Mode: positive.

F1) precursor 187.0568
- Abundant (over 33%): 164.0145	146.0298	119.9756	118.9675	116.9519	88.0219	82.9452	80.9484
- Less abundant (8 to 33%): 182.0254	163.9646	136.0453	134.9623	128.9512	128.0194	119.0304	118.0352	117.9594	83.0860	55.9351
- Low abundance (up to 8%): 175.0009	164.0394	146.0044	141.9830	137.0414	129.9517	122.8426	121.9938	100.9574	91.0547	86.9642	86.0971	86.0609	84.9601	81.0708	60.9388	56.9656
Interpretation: No annotation. tR 16 s.

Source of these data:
MS platform: Q Exactive Plus
Study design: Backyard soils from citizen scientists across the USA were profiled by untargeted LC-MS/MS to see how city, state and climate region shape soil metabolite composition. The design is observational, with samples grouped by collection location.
Material: backyard soil
State: CA
Method: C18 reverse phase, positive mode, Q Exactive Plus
Setting: city: Ladera Ranch
Extract: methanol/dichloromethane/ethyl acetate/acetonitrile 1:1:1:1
Dataset: Universtiy of Oklahoma USA soils 2019
